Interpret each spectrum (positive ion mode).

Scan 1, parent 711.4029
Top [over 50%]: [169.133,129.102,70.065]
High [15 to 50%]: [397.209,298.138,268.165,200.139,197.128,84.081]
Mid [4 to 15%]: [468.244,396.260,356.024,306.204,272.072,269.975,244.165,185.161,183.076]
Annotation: Low-mass fragments fit 169.133 C9H17N2O+, 129.102 C6H13N2O+, 84.081 C5H10N+, 70.065 C4H8N+. Commonly read as 84.081 (lysine or pipecolate immonium), 70.065 (proline immonium), though other structures fit. Formula: undetermined. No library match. tR 2.2 min.

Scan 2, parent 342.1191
Top [over 50%]: [258.106]
High [15 to 50%]: [257.103 [C13H13N4O2+ loss of C3H3NO2],242.092 [C13H12N3O2+],136.070,135.066 [C6H7N4+],120.055 [C6H6N3+]]
Mid [4 to 15%]: [299.113 [C15H15N4O3+ loss of HNCO],298.130 [C15H16N5O2+ loss of CO2],282.098 [C14H12N5O2+ loss of C2H4O2],271.117,260.103 [C13H14N3O3+ loss of C3H2N2O],256.107 [C14H14N3O2+ loss of C2H2N2O2],243.065,220.102,215.068,135.044 [C8H7O2+],110.071 [C5H8N3+],100.050 [C3H6N3O+]]
Annotation: Likely formula C16H15N5O4 ([M+H]+, ion C16H16N5O4+). Confidence 0.70. tR 2.3 min.
Structure candidates for C16H15N5O4 [M+H]+, most likely first: CNC1=NC(=Nc2nc(Cc3ccc4c(c3)OCO4)cn2C)C(=O)O1 (30%); clathridine A, CN1C(=O)N=C(Nc2nc(Cc3ccc4c(c3)OCO4)cn2C)C1=O (19%); Cn1c(=O)c2c(nc3n2CC(c2ccc4c(c2)OCO4)N3)n(C)c1=O (in silico) (3%); none of these (48%)

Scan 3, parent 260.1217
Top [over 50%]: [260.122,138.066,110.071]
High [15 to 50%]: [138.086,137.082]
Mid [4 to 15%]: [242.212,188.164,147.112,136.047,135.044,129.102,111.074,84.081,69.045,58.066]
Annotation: Low-mass fragments fit 137.082 C6H9N4+, 129.102 C6H13N2O+, 110.071 C5H8N3+. Commonly read as 110.071 (histidine immonium), though other structures fit. Formula: undetermined. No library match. tR 2.3 min.

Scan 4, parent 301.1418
Top [over 50%]: [301.140 [C14H17N6O2+ precursor],284.114 [C14H14N5O2+ loss of NH3],257.103 [C13H13N4O2+ loss of CH4N2]]
High [15 to 50%]: [259.119 [C13H15N4O2+ loss of CH2N2],137.082 [C6H9N4+],136.047,135.066 [C6H7N4+],135.044 [C8H7O2+]]
Mid [4 to 15%]: [260.103,242.092 [C13H12N3O2+ loss of CH5N3],162.077 [C7H8N5+],120.055 [C6H6N3+],110.071 [C5H8N3+],86.097 [C5H12N+],70.065 [C4H8N+]]
Annotation: Tentative composition C14H17N6O2+. Confidence 0.66. tR 2.3 min.

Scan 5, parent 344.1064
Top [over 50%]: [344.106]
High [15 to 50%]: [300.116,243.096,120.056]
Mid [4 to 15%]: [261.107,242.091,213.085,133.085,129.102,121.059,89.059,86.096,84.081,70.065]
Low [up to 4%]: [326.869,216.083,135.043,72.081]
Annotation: Neutral losses: CO2 to 300.116. Low-mass fragments fit 133.085 C6H13O3+, 129.102 C6H13N2O+, 120.056 C6H6N3+, 89.059 C4H9O2+, 86.096 C5H12N+, 84.081 C5H10N+, 72.081 C4H10N+, 70.065 C4H8N+. Commonly read as 89.059 (polyethylene glycol unit), 86.096 (leucine or isoleucine immonium), 84.081 (lysine or pipecolate immonium), though other structures fit. Formula: undetermined. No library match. tR 2.3 min.

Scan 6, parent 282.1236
Top [over 50%]: [96.055 [C4H6N3+]]
High [15 to 50%]: [282.124 [C16H16N3O2+ precursor]]
Mid [4 to 15%]: [232.080,206.040,131.085 [C10H11+],110.071 [C5H8N3+],107.085 [C8H11+],100.076 [C5H10NO+],95.085 [C7H11+],93.070 [C7H9+],91.054 [C7H7+],86.097,84.081 [C5H10N+],81.070 [C6H9+],79.054 [C6H7+],72.081 [C4H10N+],70.065 [C4H8N+],67.055 [C5H7+]]
Annotation: Tentative composition C16H16N3O2+. Another ion of the same compound would help confirm this. Confidence 0.57. tR 2.3 min.

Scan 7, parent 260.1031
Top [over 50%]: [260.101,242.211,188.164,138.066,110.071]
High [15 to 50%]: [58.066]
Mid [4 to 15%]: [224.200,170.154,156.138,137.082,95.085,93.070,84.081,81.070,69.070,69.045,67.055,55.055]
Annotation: Low-mass fragments fit 156.138 C9H18NO+, 138.066 C6H8N3O+, 137.082 C6H9N4+, 110.071 C5H8N3+, 95.085 C7H11+, 93.070 C7H9+, 84.081 C5H10N+, 81.070 C6H9+, 69.070 C5H9+, 69.045 C3H5N2+, 67.055 C5H7+, 58.066 C3H8N+, 55.055 C4H7+. Commonly read as 110.071 (histidine immonium), though other structures fit. Formula: undetermined. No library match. tR 2.3 min.

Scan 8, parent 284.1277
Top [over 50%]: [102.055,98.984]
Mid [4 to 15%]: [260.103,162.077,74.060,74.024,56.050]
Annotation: Low-mass fragments fit 162.077 C7H8N5+, 102.055 C4H8NO2+, 74.060 C3H8NO+. Formula: undetermined. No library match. tR 2.3 min.

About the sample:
Source given for the study: environmental samples
Mass spectrometer: Q Exactive
Study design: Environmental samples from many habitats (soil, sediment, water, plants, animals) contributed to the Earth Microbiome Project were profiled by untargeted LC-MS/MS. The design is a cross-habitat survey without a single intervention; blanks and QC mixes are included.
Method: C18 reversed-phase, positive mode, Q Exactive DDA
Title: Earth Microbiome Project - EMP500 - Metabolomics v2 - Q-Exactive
